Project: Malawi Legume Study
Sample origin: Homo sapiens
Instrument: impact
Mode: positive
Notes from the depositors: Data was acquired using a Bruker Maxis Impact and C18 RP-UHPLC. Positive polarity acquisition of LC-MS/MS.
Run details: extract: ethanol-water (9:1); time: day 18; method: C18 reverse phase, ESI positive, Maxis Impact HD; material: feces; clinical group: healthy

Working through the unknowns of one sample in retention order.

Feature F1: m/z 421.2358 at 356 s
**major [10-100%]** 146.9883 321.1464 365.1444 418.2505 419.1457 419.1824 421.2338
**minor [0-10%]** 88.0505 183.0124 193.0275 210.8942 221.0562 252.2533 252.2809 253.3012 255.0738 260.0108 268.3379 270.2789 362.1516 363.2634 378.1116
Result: Ion formula C18H39NaO7P+; adduct and structure open. A better scan would help confirm this.

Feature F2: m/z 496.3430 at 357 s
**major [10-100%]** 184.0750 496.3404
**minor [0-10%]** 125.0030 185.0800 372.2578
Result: Tentative composition C24H51NO7P+.
Peak assignments: 184.0750 C12H10NO+; 496.3404 C24H51NO7P+ precursor

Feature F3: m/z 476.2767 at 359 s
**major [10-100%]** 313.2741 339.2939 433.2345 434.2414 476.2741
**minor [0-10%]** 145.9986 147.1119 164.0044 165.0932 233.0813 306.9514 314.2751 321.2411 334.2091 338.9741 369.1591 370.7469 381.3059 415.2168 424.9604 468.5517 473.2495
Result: A weak lead: LPE 16:0, C21H44NO7P, [M+Na]+.
Peak assignments: 145.9986 C2H6NNaO3P+; 313.2741 C19H37O3+; 433.2345 C19H39NaO7P+ loss of C2H5N; 476.2741 C21H44NNaO7P+ precursor

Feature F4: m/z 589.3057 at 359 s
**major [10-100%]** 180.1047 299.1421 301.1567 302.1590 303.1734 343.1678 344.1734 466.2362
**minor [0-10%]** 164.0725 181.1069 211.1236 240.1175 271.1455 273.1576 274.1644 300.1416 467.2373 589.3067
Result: C33H41N4O6+; most likely C33H40N4O6 as [M+H]+. No structure assigned.
Candidates for C33H40N4O6 [M+H]+, with the chance of each: 30% C=CC1=C(C)C(Cc2[nH]c(Cc3[nH]c(CC4NC(=O)C(C)=C4C=C)c(C)c3CCC(=O)O)c(CCC(=O)O)c2C)NC1=O; 3% C=CC1=C(C)C(Cc2[nH]c(Cc3[nH]c(CC4NC(=O)C(C=C)=C4C)c(C)c3CCC(=O)O)c(CCC(=O)O)c2C)NC1=O (in silico); 67% other
Peak assignments: 211.1236 C14H15N2+; 240.1175 C7H18N3O6+; 271.1455 C16H19N2O2+; 274.1644 C13H24NO5+; 299.1421 C22H19O+; 303.1734 C22H23O+; 589.3067 C33H41N4O6+ precursor

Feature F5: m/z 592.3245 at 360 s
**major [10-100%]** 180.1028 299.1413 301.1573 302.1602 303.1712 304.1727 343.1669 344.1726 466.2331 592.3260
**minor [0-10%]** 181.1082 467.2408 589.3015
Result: Formula candidates: C33H47NNaO7+, score 0.10.

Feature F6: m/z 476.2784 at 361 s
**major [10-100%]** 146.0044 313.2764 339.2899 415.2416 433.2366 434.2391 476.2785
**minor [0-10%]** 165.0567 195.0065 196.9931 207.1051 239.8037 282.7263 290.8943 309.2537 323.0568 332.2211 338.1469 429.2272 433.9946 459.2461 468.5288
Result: Ion formula C21H44NNaO7P+; adduct and structure open. A better scan would help confirm this.

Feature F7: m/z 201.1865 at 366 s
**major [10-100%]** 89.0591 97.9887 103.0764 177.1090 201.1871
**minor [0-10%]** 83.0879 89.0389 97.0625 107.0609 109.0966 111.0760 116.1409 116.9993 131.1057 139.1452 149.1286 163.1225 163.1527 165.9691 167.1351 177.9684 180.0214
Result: Low-mass fragments fit 103.0764 C5H11O2+.

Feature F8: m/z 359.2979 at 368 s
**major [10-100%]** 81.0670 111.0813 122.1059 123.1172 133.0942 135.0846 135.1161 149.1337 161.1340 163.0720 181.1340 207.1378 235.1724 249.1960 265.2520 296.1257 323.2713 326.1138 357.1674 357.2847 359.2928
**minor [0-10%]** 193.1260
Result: Tentative composition C24H39O2+. A better scan would help confirm this.

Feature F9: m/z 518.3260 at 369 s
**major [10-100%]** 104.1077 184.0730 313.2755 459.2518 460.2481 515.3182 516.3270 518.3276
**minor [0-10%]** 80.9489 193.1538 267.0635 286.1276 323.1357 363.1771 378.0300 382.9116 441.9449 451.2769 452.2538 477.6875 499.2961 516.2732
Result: Precursor loses C3H9N to 459.2518. Low-mass fragments fit 104.1077 C5H14NO+.

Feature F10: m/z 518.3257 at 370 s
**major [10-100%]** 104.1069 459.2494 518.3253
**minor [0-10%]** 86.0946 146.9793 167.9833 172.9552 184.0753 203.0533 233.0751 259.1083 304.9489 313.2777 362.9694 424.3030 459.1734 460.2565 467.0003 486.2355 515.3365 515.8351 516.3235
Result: A weak lead: LPC 16:0, C24H50NO7P, [M+Na]+. A better scan would help confirm this.
Peak assignments: 104.1069 C5H14NO+; 184.0753 C12H10NO+; 459.2494 C21H41NaO7P+ loss of C3H9N; 518.3253 C24H50NNaO7P+ precursor

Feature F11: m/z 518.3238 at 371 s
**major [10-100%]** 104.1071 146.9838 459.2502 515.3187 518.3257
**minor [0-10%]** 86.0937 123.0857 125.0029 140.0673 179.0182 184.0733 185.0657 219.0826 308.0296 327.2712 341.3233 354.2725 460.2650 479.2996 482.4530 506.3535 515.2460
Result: Likely the lipid LPC 16:0 (C24H50NO7P, [M+Na]+).
Peak assignments: 104.1071 C5H14NO+; 140.0673 C5H11NNaO2+; 146.9838 C4H4O4P+; 459.2502 C21H41NaO7P+ loss of C3H9N; 518.3257 C24H50NNaO7P+ precursor

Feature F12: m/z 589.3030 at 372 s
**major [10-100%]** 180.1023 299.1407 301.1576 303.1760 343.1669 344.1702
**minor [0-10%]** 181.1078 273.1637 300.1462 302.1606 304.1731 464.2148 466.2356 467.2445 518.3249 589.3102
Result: C33H41N4O6+; most likely C33H40N4O6 as [M+H]+. No structure assigned.
Candidates for C33H40N4O6 [M+H]+, with the chance of each: 30% C=CC1=C(C)C(Cc2[nH]c(Cc3[nH]c(CC4NC(=O)C(C)=C4C=C)c(C)c3CCC(=O)O)c(CCC(=O)O)c2C)NC1=O; 3% C=CC1=C(C)C(Cc2[nH]c(Cc3[nH]c(CC4NC(=O)C(C=C)=C4C)c(C)c3CCC(=O)O)c(CCC(=O)O)c2C)NC1=O (in silico); 67% other
Peak assignments: 180.1023 C10H14NO2+; 273.1637 C21H21+; 299.1407 C17H19N2O3+; 301.1576 C22H21O+; 303.1760 C22H23O+; 464.2148 C26H30N3O5+

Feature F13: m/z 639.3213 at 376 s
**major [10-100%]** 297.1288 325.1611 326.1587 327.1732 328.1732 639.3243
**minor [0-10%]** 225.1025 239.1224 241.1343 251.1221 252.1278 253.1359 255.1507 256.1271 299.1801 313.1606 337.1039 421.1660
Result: Formula candidates: C34H47N4O6S+, score 0.08.

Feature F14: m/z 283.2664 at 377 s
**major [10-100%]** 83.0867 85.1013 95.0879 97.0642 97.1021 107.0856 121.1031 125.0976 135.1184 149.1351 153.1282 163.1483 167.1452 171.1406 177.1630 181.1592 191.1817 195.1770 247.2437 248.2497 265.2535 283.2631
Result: Precursor loses 2 H2O to 247.2437. Low-mass fragments fit 97.1021 C7H13+, 83.0867 C6H11+.

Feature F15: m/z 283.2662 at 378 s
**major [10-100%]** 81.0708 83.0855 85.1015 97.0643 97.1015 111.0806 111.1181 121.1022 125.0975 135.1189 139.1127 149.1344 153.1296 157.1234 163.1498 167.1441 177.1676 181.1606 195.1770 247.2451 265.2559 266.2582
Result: Precursor loses H2O to 265.2559, 2 H2O to 247.2451. Low-mass fragments fit 167.1441 C11H19O+, 157.1234 C9H17O2+, 139.1127 C9H15O+, 125.0975 C8H13O+, 111.1181 C8H15+, 83.0855 C6H11+, 81.0708 C6H9+.

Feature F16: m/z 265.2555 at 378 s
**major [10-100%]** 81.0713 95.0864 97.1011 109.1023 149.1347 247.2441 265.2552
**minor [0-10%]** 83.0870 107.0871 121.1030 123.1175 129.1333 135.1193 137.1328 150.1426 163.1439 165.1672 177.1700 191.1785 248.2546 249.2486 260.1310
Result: Precursor loses H2O to 247.2441. Low-mass fragments fit 109.1023 C8H13+, 95.0864 C7H11+.

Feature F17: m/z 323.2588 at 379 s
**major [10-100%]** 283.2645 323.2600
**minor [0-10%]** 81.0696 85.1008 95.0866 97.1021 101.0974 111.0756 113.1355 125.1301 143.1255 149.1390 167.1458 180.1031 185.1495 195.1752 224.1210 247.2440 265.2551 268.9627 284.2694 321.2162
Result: Ion formula C20H35O3+; adduct and structure open.

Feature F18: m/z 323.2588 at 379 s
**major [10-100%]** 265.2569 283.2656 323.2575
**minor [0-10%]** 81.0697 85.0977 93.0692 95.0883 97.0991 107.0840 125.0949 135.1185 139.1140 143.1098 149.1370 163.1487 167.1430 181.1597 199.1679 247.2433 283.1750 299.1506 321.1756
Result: Ion formula C20H35O3+; adduct and structure open. A better scan would help confirm this.
Candidates for C20H34O3 [M+H]+, with the chance of each: 19% oxiren-2-yl (Z)-octadec-9-enoate, CCCCCCCCC=CCCCCCCCC(=O)OC1=CO1; 9% 3-[(E)-hexadec-1-enyl]oxolane-2,5-dione, CCCCCCCCCCCCCCC=CC1CC(=O)OC1=O; 3% 3-hexadec-8-enyloxolane-2,5-dione, CCCCCCCC=CCCCCCCCC1CC(=O)OC1=O; 69% other
Peak assignments: 81.0697 C6H9+; 93.0692 C7H9+; 125.0949 C8H13O+; 163.1487 C12H19+; 167.1430 C11H19O+; 181.1597 C12H21O+; 199.1679 C12H23O2+; 247.2433 C18H31+ loss of C2H4O3; 323.2575 C20H35O3+ precursor

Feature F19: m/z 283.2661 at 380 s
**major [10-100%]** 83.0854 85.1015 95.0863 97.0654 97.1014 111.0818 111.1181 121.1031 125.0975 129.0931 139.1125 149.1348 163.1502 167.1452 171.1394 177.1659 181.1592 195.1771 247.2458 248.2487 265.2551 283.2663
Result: Precursor loses H2O to 265.2551, 2 H2O to 247.2458. Low-mass fragments fit 171.1394 C10H19O2+, 139.1125 C9H15O+, 111.1181 C8H15+, 95.0863 C7H11+, 83.0854 C6H11+.

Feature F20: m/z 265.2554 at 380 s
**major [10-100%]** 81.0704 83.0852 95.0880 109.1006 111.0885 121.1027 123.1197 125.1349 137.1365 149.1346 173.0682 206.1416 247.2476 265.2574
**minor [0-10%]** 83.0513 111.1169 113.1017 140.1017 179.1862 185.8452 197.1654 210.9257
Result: Unassigned.

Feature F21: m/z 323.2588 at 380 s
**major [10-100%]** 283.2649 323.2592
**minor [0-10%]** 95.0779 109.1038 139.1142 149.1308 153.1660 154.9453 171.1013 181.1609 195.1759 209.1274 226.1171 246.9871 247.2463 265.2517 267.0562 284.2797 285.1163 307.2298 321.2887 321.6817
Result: Tentative composition C20H35O3+.

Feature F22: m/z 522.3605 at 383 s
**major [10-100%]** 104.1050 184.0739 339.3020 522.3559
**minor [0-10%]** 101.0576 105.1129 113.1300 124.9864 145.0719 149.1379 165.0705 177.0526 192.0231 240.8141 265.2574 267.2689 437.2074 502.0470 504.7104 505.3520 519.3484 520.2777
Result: Ion formula C26H53NO7P+; adduct and structure open. A better scan would help confirm this.
Peak assignments: 165.0705 C13H9+; 184.0739 C5H15NO4P+; 267.2689 C18H35O+; 522.3559 C26H53NO7P+ precursor
